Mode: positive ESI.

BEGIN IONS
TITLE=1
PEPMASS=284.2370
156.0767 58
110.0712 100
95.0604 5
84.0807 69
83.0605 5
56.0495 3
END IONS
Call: Fragments with one fitting formula: 84.0807 C5H10N+. No formula scored well. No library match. The spectrum may be mixed. Observed at 17.0 min. CE 50.

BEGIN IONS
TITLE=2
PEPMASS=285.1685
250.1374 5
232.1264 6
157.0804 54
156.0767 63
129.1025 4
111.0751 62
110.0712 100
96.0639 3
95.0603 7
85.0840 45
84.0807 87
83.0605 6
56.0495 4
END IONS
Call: Fragments with one fitting formula: 156.0767 C6H10N3O2+, 110.0712 C5H8N3+, 95.0603 C5H7N2+, 84.0807 C5H10N+, 83.0605 C4H7N2+. No formula scored well. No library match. The spectrum may be mixed. Observed at 17.0 min. CE 50.

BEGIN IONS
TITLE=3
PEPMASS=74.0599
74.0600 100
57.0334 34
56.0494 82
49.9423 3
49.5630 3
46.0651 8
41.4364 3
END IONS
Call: Likely formula C3H7NO ([M+H]+, ion C3H8NO+). Observed at 17.0 min. CE 50.
Candidates for C3H7NO [M+H]+, with the chance of each: Aminoacetone, CC(=O)CN (0.39); Propanamide, CCC(N)=O (0.09); 2-aminoprop-2-en-1-ol, C=C(N)CO (0.03); none of these (0.49)
Assigned peaks: 74.0600: C3H8NO+ (precursor); 57.0334: C3H5O+ (loss of NH3); 56.0494: C3H6N+ (loss of H2O); 46.0651: C2H8N+ (loss of CO)

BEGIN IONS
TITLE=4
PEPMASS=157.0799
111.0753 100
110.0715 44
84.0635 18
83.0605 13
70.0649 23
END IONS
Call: Composition C6H10N3O2+; not identified further. What was isolated is the M+1 isotope of that ion. The spectrum may be mixed. Observed at 17.0 min. CE 50.

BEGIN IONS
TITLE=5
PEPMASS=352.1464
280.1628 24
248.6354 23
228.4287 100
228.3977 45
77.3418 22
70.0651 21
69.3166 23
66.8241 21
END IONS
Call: Ion formula probably C17H20F2N3O3+. Some main peaks are unassigned, so the spectrum may be mixed. Observed at 17.1 min. CE 50.

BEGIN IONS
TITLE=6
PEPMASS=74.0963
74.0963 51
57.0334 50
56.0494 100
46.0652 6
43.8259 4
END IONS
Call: Ion formula probably C4H12N+. The spectrum may be mixed. Observed at 17.1 min. CE 50.

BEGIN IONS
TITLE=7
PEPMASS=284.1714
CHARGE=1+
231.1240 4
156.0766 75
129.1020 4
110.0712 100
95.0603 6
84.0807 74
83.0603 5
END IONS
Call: [M+H]+ of C12H21N5O3; probably lysylhistidine, NCCCCC(N)C(=O)NC(Cc1cnc[nH]1)C(=O)O or a near isomer. Class: Carboxylic acids and derivatives. Observed at 17.1 min. CE 50.
Candidates for C12H21N5O3 [M+H]+, with the chance of each: lysylhistidine, NCCCCC(N)C(=O)NC(Cc1cnc[nH]1)C(=O)O (0.72); none of these (0.28)
Assigned peaks: 231.1240: C12H15N4O+ (loss of 2 H2O + NH3); 156.0766: C6H10N3O2+; 129.1020: C6H13N2O+; 110.0712: C5H8N3+; 95.0603: C5H7N2+; 84.0807: C5H10N+; 83.0603: C4H7N2+

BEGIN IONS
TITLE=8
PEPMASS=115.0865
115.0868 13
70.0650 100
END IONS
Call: Composition C5H11N2O+; not identified further. Class: Carboxylic acids and derivatives. Observed at 17.1 min. CE 50.
Candidates, with the chance of each: 3-aminopiperidin-2-one, NC1CCCNC1=O as [M+H]+ (0.27); Ornithine, NCCCC(N)C(=O)O as [M+H-H2O]+ (0.27); prolinamide, NC(=O)C1CCCN1 as [M+H]+ (0.07); none of these (0.39)
Assigned peaks: 115.0868: C5H11N2O+ (precursor); 70.0650: C4H8N+ (loss of CH3NO)

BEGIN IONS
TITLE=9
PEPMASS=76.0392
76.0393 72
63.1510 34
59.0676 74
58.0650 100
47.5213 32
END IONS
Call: Ion formula probably C2H6NO2+. Some main peaks are unassigned, so the spectrum may be mixed. Observed at 17.1 min. CE 50.

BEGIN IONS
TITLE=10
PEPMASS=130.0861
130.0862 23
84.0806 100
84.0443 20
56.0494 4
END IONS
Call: Tentatively Pipecolic acid, O=C(O)C1CCCCN1 (C6H11NO2, [M+H]+). Class: Carboxylic acids and derivatives. Observed at 17.1 min. CE 50.
Candidates for C6H11NO2 [M+H]+, with the chance of each: Pipecolic acid, O=C(O)C1CCCCN1 (0.70); none of these (0.30)
Assigned peaks: 130.0862: C6H12NO2+ (precursor); 84.0806: C5H10N+ (loss of CH2O2); 84.0443: C4H6NO+ (loss of C2H6O); 56.0494: C3H6N+ (loss of C3H6O2)

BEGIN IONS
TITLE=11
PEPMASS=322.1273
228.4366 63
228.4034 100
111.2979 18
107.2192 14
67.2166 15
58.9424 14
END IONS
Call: Composition C12H21KN5O3+; not identified further. This ion alone may not settle the call. Some main peaks are unassigned, so the spectrum may be mixed. Observed at 17.1 min. CE 50.

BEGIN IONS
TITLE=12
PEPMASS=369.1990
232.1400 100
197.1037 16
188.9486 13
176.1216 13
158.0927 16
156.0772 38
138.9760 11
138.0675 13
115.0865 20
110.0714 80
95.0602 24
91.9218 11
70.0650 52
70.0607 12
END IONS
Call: Likely formula C14H24N8O4 ([M+H]+, ion C14H25N8O4+). Observed at 17.1 min. CE 50.
Candidates for C14H24N8O4 [M+H]+, with the chance of each: NCC(=O)NC(CCCN=C(N)N)C(=O)NC(Cc1cnc[nH]1)C(=O)O (0.14); NC(N)=NCCCC(N)C(=O)NCC(=O)NC(Cc1cnc[nH]1)C(=O)O (0.09); none of these (0.77)
Assigned peaks: 232.1400: C8H18N5O3+; 197.1037: C8H13N4O2+; 158.0927: C6H12N3O2+; 156.0772: C6H10N3O2+; 138.0675: C8H10O2+•; 115.0865: C5H11N2O+; 110.0714: C5H8N3+; 95.0602: C5H7N2+; 70.0650: C4H8N+

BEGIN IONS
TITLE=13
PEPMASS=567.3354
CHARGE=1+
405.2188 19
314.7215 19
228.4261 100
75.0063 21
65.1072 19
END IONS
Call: Composition C24H43N10O6+; not identified further. This ion alone may not settle the call. Some main peaks are unassigned, so the spectrum may be mixed. Observed at 17.1 min. CE 50.

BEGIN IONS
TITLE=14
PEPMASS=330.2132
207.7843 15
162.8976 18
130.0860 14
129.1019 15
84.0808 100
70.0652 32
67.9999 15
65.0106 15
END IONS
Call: Likely formula C14H27N5O4 ([M+H]+, ion C14H28N5O4+). A better scan would help confirm this. Observed at 17.1 min. CE 50.
Assigned peaks: 130.0860: C6H12NO2+; 129.1019: C6H13N2O+; 84.0808: C5H10N+; 70.0652: C4H8N+; 67.9999: C2N2O+•

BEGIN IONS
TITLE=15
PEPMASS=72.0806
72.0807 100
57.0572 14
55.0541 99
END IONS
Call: Composition C4H10N+; not identified further. Possibly formed in the source. Observed at 17.1 min. CE 50.
Assigned peaks: 72.0807: C4H10N+ (precursor); 55.0541: C4H7+ (loss of NH3)

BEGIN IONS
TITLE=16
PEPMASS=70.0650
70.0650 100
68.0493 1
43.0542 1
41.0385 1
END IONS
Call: Composition C4H8N+; not identified further. Observed at 17.1 min. CE 50.
Assigned peaks: 70.0650: C4H8N+ (precursor); 43.0542: C3H7+ (loss of HCN); 41.0385: C3H5+ (loss of CH3N)

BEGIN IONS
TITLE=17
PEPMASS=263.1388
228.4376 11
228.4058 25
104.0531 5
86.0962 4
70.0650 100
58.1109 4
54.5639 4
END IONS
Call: Likely formula C14H18N2O3 ([M+H]+, ion C14H19N2O3+). A better scan would help confirm this. Observed at 17.1 min. CE 50.
Candidates for C14H18N2O3 [M+H]+, with the chance of each: Prolylyphenylalanine, O=C(O)C(Cc1ccccc1)NC(=O)C1CCCN1 (0.24); none of these (0.76)
Assigned peaks: 86.0962: C5H12N+; 70.0650: C4H8N+

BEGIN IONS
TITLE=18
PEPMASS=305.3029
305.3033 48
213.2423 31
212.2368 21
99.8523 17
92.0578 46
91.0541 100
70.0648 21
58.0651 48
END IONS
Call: Composition C21H38N+; not identified further. Class: Benzene and substituted derivatives. What was isolated is the M+1 isotope of that ion. Observed at 17.1 min. CE 50.

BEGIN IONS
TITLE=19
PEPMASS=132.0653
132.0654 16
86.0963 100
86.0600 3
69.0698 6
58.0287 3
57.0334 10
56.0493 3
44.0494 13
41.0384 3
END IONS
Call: Composition C5H10NO3+; not identified further. Some main peaks are unassigned, so the spectrum may be mixed. The spectrum may be mixed. Observed at 17.1 min. CE 50.

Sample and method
Organism: Escherichia coli
Acquired on: Thermo Orbitrap Exploris 240
Strain: clinical isolate
Time: 0 h
Treatment: untreated growth control
Material: culture supernatant
Title: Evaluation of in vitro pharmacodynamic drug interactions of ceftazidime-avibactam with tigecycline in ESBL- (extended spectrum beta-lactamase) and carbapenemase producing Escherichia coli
